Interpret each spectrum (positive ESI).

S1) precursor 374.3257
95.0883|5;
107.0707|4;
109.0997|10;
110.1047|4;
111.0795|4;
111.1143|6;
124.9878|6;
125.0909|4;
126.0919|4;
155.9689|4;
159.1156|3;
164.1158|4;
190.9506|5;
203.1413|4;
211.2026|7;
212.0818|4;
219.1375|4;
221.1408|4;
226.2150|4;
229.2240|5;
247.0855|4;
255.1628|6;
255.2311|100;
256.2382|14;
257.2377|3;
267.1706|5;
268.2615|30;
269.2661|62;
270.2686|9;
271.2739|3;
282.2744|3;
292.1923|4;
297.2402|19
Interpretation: Tentative composition C21H44NO4+. This scan alone may not settle the call. tR 5.7 min.

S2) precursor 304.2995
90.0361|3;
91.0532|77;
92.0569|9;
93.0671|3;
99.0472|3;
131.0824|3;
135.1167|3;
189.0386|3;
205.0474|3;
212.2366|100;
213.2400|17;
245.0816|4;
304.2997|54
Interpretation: Likely Benzododecinium, CCCCCCCCCCCC[N+](C)(C)Cc1ccccc1 or a close isomer (C21H38N, [M]+). Class: Benzene and substituted derivatives. This scan alone may not settle the call. (p = 0.90). tR 5.8 min.
Structure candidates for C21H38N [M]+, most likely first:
- Benzododecinium, CCCCCCCCCCCC[N+](C)(C)Cc1ccccc1, p=0.90
- other, p=0.10
Assigned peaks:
- 212.2366: C14H30N+ (C7H8 lost)
- 304.2997: C21H38N+ precursor

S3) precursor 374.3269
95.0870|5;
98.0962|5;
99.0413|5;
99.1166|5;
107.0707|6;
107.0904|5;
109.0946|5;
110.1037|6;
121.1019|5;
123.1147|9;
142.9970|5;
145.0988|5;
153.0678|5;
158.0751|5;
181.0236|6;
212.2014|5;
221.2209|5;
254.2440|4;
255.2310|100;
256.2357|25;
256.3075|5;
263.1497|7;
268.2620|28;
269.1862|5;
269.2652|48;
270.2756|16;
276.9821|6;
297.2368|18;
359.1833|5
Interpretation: [M]+ of C21H44NO4; a weak lead is bis(2-hydroxyethyl)-methyl-(2-tetradecanoyloxyethyl)azanium, CCCCCCCCCCCCCC(=O)OCC[N+](C)(CCO)CCO or something close to it. (p = 0.51). tR 5.8 min.
Structure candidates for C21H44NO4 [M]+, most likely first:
- bis(2-hydroxyethyl)-methyl-(2-tetradecanoyloxyethyl)azanium, CCCCCCCCCCCCCC(=O)OCC[N+](C)(CCO)CCO, p=0.51
- other, p=0.49
Assigned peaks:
- 98.0962: C6H12N+
- 99.1166: C7H15+
- 107.0707: C4H11O3+
- 121.1019: C9H13+
- 212.2014: C13H26NO+
- 255.2310: C16H31O2+
- 268.2620: C17H34NO+

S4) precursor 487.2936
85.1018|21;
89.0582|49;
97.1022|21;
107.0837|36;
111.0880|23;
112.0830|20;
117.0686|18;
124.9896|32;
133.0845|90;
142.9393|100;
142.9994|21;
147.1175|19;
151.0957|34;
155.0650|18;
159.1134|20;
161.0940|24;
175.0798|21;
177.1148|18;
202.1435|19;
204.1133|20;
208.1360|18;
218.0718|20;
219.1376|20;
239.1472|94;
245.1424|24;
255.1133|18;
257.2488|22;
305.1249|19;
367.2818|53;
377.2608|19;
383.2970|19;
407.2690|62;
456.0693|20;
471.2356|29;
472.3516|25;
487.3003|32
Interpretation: Tentative composition C22H47O9S+. This scan alone may not settle the call. tR 5.8 min.

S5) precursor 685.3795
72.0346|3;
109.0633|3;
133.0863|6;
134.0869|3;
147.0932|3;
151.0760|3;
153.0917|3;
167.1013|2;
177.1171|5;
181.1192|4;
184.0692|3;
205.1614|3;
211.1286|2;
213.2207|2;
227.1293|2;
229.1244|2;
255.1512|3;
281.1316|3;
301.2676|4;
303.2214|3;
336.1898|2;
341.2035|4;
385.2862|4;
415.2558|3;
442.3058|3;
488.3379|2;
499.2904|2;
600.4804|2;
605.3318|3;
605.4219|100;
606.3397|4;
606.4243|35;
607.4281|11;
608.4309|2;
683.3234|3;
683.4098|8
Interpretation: C30H62NaO13S+; most likely C30H62O13S as [M+Na]+. No structure assigned. This scan alone may not settle the call. (p = 0.73). tR 5.9 min.
Structure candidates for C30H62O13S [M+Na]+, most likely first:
- CCCCCCCCCCCCOCCOCCOCCOCCOCCOCCOCCOCCOCCOS(=O)(=O)O, p=0.34
- other, p=0.66
Assigned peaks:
- 181.1192: C9H18NaO2+
- 605.4219: C30H62NaO10+ (SO3 lost)

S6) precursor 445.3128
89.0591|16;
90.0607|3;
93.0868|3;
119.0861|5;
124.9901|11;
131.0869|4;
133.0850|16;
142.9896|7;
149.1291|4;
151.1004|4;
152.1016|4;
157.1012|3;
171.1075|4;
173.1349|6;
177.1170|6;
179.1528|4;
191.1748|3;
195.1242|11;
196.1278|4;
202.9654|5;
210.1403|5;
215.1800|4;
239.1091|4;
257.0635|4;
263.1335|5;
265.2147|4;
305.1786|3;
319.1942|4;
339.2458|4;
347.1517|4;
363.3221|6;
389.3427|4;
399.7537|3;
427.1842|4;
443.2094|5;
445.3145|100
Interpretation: Tentative composition C22H46NaO7+. This ion alone may not settle the call. tR 5.9 min.

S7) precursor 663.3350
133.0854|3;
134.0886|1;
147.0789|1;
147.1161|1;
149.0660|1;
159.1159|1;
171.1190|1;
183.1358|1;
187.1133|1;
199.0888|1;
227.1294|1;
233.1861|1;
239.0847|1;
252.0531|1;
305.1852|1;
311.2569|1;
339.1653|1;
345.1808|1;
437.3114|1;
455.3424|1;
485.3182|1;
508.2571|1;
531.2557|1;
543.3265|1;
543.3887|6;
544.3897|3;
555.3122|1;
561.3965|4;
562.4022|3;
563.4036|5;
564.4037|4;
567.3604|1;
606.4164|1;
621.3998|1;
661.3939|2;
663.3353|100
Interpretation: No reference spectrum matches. No confident formula. Small ions: 147.1161 C11H15+. tR 5.9 min.

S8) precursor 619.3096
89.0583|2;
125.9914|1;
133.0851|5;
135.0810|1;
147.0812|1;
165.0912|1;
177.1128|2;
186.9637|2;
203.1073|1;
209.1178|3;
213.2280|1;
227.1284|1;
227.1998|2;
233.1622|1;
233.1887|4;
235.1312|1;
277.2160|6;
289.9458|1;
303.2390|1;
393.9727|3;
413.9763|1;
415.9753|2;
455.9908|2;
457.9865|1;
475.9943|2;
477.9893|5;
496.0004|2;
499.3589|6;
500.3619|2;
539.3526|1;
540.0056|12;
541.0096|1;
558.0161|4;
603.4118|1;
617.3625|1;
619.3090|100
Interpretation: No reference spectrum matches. No confident formula. Losses from the precursor: SO3 to 539.3526. Small ions: 135.0810 C9H11O+. tR 6.1 min.

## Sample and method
Species: Homo sapiens
Acquired on: maXis
Material: hand skin swab
Time: clinic visit
Side: Right
Treatment: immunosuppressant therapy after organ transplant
Clinical group: transplant recipients, chronic illness
Extract: methanol 100%
Method: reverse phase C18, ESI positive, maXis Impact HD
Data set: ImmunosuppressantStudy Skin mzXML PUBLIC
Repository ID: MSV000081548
